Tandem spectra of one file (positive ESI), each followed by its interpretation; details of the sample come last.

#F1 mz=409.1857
57.071,131 <C4H9+>
74.097,999
75.100,130
107.086,112 <C8H11+>
109.065,114 <C7H9O+>
119.085,115 <C9H11+>
133.102,126 <C10H13+>
145.101,128 <C11H13+>
161.096,131 <C11H13O+>
173.096,150 <C12H13O+>
225.128,112 <C16H17O+>
299.163,111
327.159,119
345.170,112 <C20H25O5+ (CH2O2 + H2O lost)>
Interpretation: C21H29O8+; most likely C21H28O8 as [M+H]+. No structure assigned. RT 347 s.

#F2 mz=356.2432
57.070,101 <C4H9+>
74.097,999 <C4H12N+>
75.100,27
98.096,29
111.080,24
197.094,28
201.051,27
218.272,134
261.114,24
275.128,34
303.321,32
Interpretation: Ion formula probably C19H34NO5+. RT 348 s.

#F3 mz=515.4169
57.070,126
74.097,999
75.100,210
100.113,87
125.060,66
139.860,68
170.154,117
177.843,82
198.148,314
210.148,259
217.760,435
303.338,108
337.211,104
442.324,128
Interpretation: Small ions: 125.060 C7H9O2+, 100.113 C6H14N+, 74.097 C4H12N+, 57.070 C4H9+. RT 349 s.

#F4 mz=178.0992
55.019,95 <C3H3O+>
55.055,603 <C4H7+>
57.071,308 <C4H9+>
69.034,75 <C4H5O+>
69.070,109 <C5H9+>
83.086,837 <C6H11+ (C2H6ClNO lost)>
86.061,175 <C4H8NO+ (C4H9Cl lost)>
97.102,861 <C7H13+ (CH4ClNO lost)>
100.076,121 <C5H10NO+ (C3H7Cl lost)>
100.112,150 <C6H14N+ (C2H3ClO lost)>
107.086,116
125.096,332
142.123,106 <C8H16NO+ (HCl lost)>
178.099,999 <C8H17ClNO+ precursor>
Interpretation: C8H17ClNO+; most likely C8H16ClNO as [M+H]+. No structure assigned. RT 352 s.
Ranked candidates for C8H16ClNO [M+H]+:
- 8-chlorooctanamide, NC(=O)CCCCCCCCl, p=0.34
- 3-chlorooctanamide, CCCCCC(Cl)CC(N)=O, p=0.06
- not listed, p=0.60

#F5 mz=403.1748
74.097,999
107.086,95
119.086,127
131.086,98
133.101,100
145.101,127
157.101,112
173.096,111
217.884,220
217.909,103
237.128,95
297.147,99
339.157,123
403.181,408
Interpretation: Ion formula probably C22H27O7+. Some main peaks are unassigned, so the spectrum may be mixed. RT 352 s.

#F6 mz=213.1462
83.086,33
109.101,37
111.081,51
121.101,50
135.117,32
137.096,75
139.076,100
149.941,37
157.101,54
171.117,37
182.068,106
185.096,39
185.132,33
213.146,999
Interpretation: Ion formula C10H22NaO3+; adduct and structure open. Another ion of the same compound would help confirm this. RT 356 s.

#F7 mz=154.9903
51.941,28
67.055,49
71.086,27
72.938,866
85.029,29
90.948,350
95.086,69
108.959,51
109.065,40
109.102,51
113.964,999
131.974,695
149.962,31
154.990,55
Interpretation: Likely inorganic or metal-containing ion. RT 360 s.

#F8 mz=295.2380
55.055,66 <C4H7+>
69.071,31
83.086,65 <C6H11+>
98.097,43 <C6H12N+>
100.112,374 <C6H14N+>
107.086,32
157.102,29
161.096,32
166.159,28
168.175,999 <C11H22N+>
217.122,27
227.175,32
231.138,30
295.238,339 <C17H31N2O2+ precursor>
Interpretation: C17H31N2O2+; most likely C17H30N2O2 as [M+H]+. No structure assigned. RT 364 s.

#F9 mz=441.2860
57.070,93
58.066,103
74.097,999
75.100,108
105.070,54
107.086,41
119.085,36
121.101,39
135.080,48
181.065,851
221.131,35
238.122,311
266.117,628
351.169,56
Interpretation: Small ions: 105.070 C8H9+, 74.097 C4H12N+, 58.066 C3H8N+, 57.070 C4H9+. Formula candidates: C25H37N4O3+, score 0.41. RT 364 s.

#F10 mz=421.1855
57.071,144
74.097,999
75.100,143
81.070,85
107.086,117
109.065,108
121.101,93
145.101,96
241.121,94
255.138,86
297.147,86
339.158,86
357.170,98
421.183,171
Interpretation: C22H29O8+; most likely C22H28O8 as [M+H]+. No structure assigned. Some main peaks are unassigned, so the spectrum may be mixed. RT 367 s.

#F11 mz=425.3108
57.034,79 <C3H5O+>
57.071,30
59.050,999 <C3H7O+>
74.097,234
75.100,40
83.050,23
117.091,146 <C6H13O2+>
217.855,30
217.882,42
Interpretation: [M+H]+ of C21H44O8; a weak lead is CC(O)COCC(C)OCC(C)OCC(C)OCC(C)OCC(C)OCC(C)O or something close to it. Likely class: Organooxygen compounds. RT 370 s.
Ranked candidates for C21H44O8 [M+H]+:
- PPG (7), CC(O)COC(C)COC(C)COC(C)COC(C)COC(C)COC(C)CO, p=0.30
- CC(O)COCC(C)OCC(C)OCC(C)OCC(C)OCC(C)OCC(C)O, p=0.04
- not listed, p=0.66

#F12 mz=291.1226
121.029,999 <C7H5O2+>
123.044,178 <C7H7O2+>
135.080,223 <C9H11O+>
157.101,106 <C12H13+>
171.080,109 <C12H11O+>
185.096,109 <C13H13O+>
189.090,104
203.106,84
213.091,94 <C14H13O2+ (C2H6O3 lost)>
217.085,149
218.069,139
231.102,127 <C14H15O3+ (C2H4O2 lost)>
245.117,154
291.124,84 <C16H19O5+ precursor>
Interpretation: C16H19O5+; most likely C16H18O5 as [M+H]+. No structure assigned. RT 373 s.

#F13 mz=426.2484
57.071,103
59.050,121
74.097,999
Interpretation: Small ions: 74.097 C4H12N+. Formula candidates: C22H36NO7+, score 0.19. RT 377 s.

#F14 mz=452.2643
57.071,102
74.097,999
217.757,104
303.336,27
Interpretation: Small ions: 74.097 C4H12N+. Formula candidates: C24H38NO7+, score 0.36. RT 377 s.

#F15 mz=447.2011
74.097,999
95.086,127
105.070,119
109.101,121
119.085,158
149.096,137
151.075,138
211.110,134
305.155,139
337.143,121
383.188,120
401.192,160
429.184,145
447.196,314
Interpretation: Ion formula probably C24H31O8+. RT 378 s.

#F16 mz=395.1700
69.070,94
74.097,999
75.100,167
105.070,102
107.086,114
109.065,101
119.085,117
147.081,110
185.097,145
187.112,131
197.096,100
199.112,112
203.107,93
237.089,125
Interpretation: Ion formula probably C20H27O8+. Some main peaks are unassigned, so the spectrum may be mixed. RT 378 s.

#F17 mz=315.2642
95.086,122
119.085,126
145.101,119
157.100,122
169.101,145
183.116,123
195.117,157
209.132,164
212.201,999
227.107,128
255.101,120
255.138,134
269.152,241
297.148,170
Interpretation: Ion formula C17H35N2O3+; adduct and structure open. Some main peaks are unassigned, so the spectrum may be mixed. RT 380 s.

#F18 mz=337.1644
74.097,999
107.085,147 <C8H11+>
119.086,160 <C9H11+>
135.080,148 <C9H11O+>
145.101,139 <C11H13+>
159.117,154 <C12H15+>
213.126,142
219.855,198
227.142,154
232.109,189 <C14H16O3+•>
245.153,163
273.150,214 <C17H21O3+ (CH2O2 + H2O lost)>
319.154,191
337.166,147 <C18H25O6+ precursor>
Interpretation: C18H25O6+; most likely C18H24O6 as [M+H]+. No structure assigned. RT 380 s.

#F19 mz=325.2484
81.070,441 <C6H9+>
95.086,334 <C7H11+>
107.086,340 <C8H11+>
121.101,367 <C9H13+>
133.102,496 <C10H13+>
135.117,500 <C10H15+>
145.101,336 <C11H13+>
147.117,485 <C11H15+>
161.096,376 <C11H13O+>
175.112,406 <C12H15O+>
255.175,568
273.185,999
290.211,427
291.196,356
Interpretation: Ion formula C18H33N2O3+; adduct and structure open. A better scan would help confirm this. RT 381 s.

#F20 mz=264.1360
69.071,225 <C5H9+>
83.050,33
85.065,39
105.047,90 <C5H10Cl+>
111.044,138 <C6H7O2+>
115.076,54 <C6H11O2+>
122.073,222 <C5H13ClN+>
129.055,32
143.070,33
186.104,34
204.115,999 <C10H19ClNO+ (C2H4O2 lost)>
214.100,25
232.110,696 <C11H19ClNO2+ (CH4O lost)>
Interpretation: Ion formula probably C12H23ClNO3+. RT 381 s.

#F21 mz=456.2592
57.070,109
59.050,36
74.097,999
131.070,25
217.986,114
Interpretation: Small ions: 74.097 C4H12N+, 57.070 C4H9+. RT 383 s.

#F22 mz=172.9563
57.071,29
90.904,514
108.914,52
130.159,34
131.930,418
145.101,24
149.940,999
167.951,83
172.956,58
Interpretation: Likely inorganic or metal-containing ion. RT 384 s.

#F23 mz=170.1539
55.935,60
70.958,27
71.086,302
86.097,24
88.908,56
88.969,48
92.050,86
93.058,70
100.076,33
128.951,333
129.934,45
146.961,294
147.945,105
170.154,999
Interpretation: Ion formula C10H20NO+; adduct and structure open. Possibly formed in the source. RT 385 s.

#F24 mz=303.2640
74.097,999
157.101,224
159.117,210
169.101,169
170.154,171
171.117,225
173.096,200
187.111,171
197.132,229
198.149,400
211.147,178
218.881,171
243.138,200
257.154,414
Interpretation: Ion formula C16H35N2O3+; adduct and structure open. Another ion of the same compound would help confirm this. Some main peaks are unassigned, so the spectrum may be mixed. RT 385 s.

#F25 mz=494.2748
57.071,107 <C4H9+>
74.097,999 <C4H12N+>
331.189,26
Interpretation: Ion formula C26H40NO8+; adduct and structure open. A better scan would help confirm this. RT 385 s.

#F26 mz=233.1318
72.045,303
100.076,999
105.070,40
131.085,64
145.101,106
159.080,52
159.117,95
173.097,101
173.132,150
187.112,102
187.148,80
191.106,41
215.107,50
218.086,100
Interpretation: Ion formula probably C18H17+. This spectrum alone may not be enough to confirm it. Some main peaks are unassigned, so the spectrum may be mixed. RT 386 s.

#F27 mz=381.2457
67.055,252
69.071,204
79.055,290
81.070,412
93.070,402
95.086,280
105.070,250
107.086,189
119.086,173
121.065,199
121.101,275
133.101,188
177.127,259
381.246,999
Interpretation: Small ions: 133.101 C10H13+, 121.101 C9H13+, 121.065 C8H9O+, 119.086 C9H11+, 107.086 C8H11+, 105.070 C8H9+, 95.086 C7H11+, 93.070 C7H9+, 81.070 C6H9+, 79.055 C6H7+. RT 386 s.

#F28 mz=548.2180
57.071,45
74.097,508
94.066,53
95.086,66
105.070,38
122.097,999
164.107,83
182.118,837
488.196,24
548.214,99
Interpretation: Formula candidates: C20H38NO16+, score 0.64; C33H30N3O5+, score 0.18; C24H40NO9P2+, score 0.12. If C20H38NO16+: assigned ions: 182.118 C10H16NO2+, 164.107 C10H14NO+, 122.097 C8H12N+, 95.086 C7H11+, 94.066 C6H8N+, 74.097 C4H12N+, 57.071 C4H9+. RT 388 s.

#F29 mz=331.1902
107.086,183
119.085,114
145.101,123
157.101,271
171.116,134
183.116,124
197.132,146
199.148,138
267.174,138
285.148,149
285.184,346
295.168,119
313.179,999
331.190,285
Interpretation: Ion formula C20H27O4+; adduct and structure open. RT 388 s.

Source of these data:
Source given for the study: environmental samples
MS platform: Q Exactive
Study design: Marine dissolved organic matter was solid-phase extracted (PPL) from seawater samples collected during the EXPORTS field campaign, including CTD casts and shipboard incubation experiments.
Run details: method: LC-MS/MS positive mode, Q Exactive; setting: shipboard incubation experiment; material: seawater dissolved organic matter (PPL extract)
Title: LC-MS/MS based (pos mode) non-targeted Metabolomics from PPL solid-extracted DOM from EXPORTS ReRun
